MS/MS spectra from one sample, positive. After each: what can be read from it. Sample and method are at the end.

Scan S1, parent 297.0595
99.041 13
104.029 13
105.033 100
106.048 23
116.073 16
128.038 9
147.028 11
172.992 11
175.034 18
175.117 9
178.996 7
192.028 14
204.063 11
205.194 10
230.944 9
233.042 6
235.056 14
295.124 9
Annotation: Ranked ion formulas (unconfirmed): C10H13F3N2O3P+, score 0.08. Eluted at 0.4 min.

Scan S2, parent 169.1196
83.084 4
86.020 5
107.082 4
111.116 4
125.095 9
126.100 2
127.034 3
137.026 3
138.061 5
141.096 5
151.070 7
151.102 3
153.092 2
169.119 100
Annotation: Small ions: 83.084 C6H11+. Eluted at 1.8 min.

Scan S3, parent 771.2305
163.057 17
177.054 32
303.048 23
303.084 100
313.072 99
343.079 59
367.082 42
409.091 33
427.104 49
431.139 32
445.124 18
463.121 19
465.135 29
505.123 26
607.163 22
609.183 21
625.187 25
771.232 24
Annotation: Best ion formula, uncertain: C34H43O20+. Eluted at 2.2 min.

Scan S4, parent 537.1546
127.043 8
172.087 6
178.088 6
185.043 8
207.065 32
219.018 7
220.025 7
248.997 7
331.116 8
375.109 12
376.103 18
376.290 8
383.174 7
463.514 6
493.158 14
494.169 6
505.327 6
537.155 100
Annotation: Best ion formula, uncertain: C23H30NaO13+. This ion alone may not settle the call. Eluted at 3.1 min.

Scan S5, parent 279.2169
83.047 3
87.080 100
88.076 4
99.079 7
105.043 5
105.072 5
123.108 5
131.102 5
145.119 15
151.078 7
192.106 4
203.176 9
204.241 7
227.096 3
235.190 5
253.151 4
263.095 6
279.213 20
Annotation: Ranked ion formulas (unconfirmed): C14H31O5+, score 0.18. Eluted at 3.8 min.

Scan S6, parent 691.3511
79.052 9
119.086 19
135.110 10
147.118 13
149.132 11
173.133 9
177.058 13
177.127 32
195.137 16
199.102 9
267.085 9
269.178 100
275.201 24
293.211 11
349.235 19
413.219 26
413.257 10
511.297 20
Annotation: Small ions: 173.133 C13H17+, 149.132 C11H17+, 119.086 C9H11+. Eluted at 4.2 min.

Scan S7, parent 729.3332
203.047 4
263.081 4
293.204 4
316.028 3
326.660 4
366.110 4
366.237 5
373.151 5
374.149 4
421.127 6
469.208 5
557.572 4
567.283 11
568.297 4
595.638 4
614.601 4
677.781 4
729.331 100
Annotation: Neutral losses: C6H10O5 to 567.283. Best ion formula, uncertain: C33H54NaO16+. This ion alone may not settle the call. Eluted at 4.6 min.

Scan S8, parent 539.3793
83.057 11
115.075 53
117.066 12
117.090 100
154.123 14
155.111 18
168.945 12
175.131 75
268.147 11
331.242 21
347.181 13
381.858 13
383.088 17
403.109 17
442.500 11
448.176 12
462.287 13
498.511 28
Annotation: Best ion formula, uncertain: C27H55O10+. Eluted at 5.5 min.

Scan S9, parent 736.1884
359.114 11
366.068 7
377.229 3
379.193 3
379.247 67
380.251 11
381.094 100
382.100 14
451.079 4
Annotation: Ranked ion formulas (unconfirmed): C36H34NO16+, score 0.21. Eluted at 5.6 min.

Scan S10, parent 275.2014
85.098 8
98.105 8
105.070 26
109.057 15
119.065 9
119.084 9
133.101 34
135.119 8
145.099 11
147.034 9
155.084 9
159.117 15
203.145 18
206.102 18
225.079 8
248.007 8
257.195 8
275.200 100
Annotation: Best ion formula, uncertain: C18H27O2+. Eluted at 6.0 min.

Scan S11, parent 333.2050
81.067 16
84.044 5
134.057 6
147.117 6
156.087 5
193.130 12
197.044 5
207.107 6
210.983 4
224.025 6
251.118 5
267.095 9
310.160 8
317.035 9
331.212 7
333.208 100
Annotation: Small ions: 147.117 C11H15+, 84.044 C4H6NO+. Eluted at 6.0 min.

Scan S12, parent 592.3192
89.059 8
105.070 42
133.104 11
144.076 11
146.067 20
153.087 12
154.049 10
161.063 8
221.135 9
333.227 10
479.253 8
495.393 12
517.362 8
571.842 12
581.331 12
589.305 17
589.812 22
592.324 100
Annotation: Small ions: 105.070 C8H9+, 89.059 C4H9O2+. Eluted at 7.8 min.

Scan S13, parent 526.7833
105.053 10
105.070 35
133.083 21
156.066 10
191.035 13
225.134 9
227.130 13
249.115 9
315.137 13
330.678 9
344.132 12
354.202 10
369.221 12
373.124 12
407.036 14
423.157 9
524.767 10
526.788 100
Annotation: Small ions: 105.070 C8H9+, 105.053 C4H9O3+. Eluted at 7.8 min.

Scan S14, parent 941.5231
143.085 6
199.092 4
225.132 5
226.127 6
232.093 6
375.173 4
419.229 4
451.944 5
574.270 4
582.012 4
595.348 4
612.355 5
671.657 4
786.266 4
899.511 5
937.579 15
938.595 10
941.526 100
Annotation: Neutral losses: C2H2O to 899.511. Small ions: 143.085 C11H11+. Eluted at 7.8 min.

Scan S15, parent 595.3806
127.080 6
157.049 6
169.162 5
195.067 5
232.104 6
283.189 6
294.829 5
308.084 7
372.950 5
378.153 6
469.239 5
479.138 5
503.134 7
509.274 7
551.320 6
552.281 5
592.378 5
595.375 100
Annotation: Best ion formula, uncertain: C31H56NaO9+. This ion alone may not settle the call. Eluted at 8.3 min.

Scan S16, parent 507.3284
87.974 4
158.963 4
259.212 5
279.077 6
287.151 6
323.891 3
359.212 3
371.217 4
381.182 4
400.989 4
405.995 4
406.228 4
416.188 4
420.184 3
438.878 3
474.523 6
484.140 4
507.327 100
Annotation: Best ion formula, uncertain: C27H48NaO7+. This ion alone may not settle the call. Eluted at 8.3 min.

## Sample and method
Organism: Citrus sinensis
Mass spectrometer: maXis 4G
Study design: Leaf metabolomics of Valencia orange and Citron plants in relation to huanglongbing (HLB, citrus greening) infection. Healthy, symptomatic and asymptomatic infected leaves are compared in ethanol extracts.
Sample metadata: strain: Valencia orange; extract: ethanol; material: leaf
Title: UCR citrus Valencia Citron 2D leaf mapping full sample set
